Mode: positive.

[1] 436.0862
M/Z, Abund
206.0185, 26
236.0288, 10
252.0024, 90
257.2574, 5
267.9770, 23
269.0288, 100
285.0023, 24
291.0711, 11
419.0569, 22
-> Formula: undetermined. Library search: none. Retention 86 s.

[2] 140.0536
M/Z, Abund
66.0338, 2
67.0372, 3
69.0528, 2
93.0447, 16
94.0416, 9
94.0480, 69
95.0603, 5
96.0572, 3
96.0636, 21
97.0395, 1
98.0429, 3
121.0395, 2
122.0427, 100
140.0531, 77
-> Composition C6H7N2O2+; not identified further. The selected precursor is its M+1 isotope peak. Retention 87 s.

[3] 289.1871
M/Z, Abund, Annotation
56.9246, 4, 
60.9505, 3, 
86.0599, 100, C4H8NO+
87.0437, 6, C4H7O2+
103.0210, 3, 
104.0706, 18, C4H10NO2+
108.9451, 4, 
128.0703, 25, C6H10NO2+
154.0856, 5, C8H12NO2+
171.1122, 14, C8H15N2O2+
172.0961, 14, C8H14NO3+
213.1224, 5, 
218.9198, 3, 
231.1329, 68, 
-> Tentative composition C12H25N4O4+. Retention 89 s.

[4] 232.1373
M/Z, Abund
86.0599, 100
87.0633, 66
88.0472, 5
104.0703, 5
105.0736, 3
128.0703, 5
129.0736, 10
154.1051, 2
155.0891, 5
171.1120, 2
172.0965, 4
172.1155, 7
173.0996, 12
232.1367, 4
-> [M+H]+ of C10H18N2O4; best candidate, uncertain: 4-(4-acetamidobutanoylamino)butanoic acid, CC(=O)NCCCC(=O)NCCCC(=O)O. Class: Carboxylic acids and derivatives. The selected precursor is its M+1 isotope peak. Retention 89 s.

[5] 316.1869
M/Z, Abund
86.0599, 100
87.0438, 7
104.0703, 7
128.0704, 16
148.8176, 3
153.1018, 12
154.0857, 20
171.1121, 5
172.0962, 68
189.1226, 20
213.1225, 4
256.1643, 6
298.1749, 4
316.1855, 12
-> Low-mass fragments fit 128.0704 C6H10NO2+, 104.0703 C4H10NO2+, 87.0438 C4H7O2+, 86.0599 C4H8NO+. Formula: undetermined. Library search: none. Retention 90 s.

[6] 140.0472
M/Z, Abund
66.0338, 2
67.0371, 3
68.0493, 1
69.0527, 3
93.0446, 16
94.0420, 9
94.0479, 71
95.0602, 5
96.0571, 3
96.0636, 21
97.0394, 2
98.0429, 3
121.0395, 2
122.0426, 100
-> Low-mass fragments fit 93.0446 C5H5N2+. Formula: undetermined. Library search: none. Retention 91 s.

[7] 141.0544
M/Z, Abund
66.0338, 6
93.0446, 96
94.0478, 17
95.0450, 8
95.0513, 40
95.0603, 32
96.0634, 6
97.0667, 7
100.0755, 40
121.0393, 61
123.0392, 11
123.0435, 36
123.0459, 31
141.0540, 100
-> Tentative composition C7H9O3+. This spectrum alone may not be enough to confirm it. Much of the strong signal is not assigned to this ion. Retention 91 s.

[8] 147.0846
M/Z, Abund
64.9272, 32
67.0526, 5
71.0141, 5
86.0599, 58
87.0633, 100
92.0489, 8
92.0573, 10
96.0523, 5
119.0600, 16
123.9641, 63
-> Mass differences fit C2H4O2 to 87.0633. Formula: undetermined. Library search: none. Retention 93 s.

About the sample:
Instrument: Thermo Fusion
Run type: standard
Method: positive ion mode
Material: metabolite standards
Data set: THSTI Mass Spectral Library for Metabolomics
Tags: metabolomics, standards
Repository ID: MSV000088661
